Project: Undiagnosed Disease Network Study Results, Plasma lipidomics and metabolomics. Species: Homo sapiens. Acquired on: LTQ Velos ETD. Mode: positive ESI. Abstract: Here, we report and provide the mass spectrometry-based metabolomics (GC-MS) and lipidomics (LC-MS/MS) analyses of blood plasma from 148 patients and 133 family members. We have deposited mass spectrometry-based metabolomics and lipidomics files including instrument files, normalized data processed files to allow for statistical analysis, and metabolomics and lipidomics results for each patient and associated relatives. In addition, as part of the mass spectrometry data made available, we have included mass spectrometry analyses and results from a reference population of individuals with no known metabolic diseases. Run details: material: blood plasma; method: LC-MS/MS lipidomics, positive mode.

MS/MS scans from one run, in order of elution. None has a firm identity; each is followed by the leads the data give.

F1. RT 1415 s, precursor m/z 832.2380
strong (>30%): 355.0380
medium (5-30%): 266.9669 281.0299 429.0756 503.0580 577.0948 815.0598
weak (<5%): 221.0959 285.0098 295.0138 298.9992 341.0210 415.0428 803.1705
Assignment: Reads as siloxane background ion. A better scan would help confirm this.

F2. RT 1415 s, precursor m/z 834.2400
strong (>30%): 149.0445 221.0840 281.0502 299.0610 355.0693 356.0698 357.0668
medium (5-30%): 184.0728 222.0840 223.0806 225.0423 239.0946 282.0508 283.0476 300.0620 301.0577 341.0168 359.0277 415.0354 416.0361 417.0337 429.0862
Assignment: Fragments with one fitting formula: 149.0445 C5H9O5+. No confident formula. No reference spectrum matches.

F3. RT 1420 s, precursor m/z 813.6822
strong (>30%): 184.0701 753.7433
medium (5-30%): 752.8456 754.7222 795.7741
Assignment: Best ion formula, uncertain: C47H94N2O6P+.

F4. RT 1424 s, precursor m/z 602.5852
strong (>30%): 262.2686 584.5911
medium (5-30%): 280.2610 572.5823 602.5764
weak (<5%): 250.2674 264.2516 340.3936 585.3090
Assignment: The ion is C40H76NO2+. A better scan would help confirm this. Much of the strong signal is not assigned to this ion.

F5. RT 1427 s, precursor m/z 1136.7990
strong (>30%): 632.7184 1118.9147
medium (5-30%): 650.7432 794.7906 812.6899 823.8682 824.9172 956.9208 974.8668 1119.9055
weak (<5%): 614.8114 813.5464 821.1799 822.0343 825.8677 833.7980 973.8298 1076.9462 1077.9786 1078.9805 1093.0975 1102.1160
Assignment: Best ion formula, uncertain: C60H114NO18+. A better scan would help confirm this. Much of the strong signal is not assigned to this ion.

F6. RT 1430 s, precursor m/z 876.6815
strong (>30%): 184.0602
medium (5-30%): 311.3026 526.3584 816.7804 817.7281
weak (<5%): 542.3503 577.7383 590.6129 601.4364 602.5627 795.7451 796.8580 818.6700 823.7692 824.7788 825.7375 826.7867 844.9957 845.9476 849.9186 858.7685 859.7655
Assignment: Probably PC O-44:6, C52H94NO7P, as [M+H]+. A better scan would help confirm this.

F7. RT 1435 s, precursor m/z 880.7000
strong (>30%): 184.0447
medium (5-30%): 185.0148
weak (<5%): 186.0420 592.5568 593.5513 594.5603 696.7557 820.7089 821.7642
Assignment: Best ion formula, uncertain: C52H97NO7P+. The selected precursor is its M+2 isotope peak.

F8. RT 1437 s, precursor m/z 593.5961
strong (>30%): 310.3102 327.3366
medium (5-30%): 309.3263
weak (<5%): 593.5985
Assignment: [M+H]+ of C38H76N2O2; probably CCCCCCCCCCCCCCCCCC(=O)NCCNC(=O)CCCCCCCCCCCCCCCCC or a near isomer.
Structure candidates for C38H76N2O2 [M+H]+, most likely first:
- CCCCCCCCCCCCCCCCCC(=O)NCCNC(=O)CCCCCCCCCCCCCCCCC, p=0.75
- none of these, p=0.25
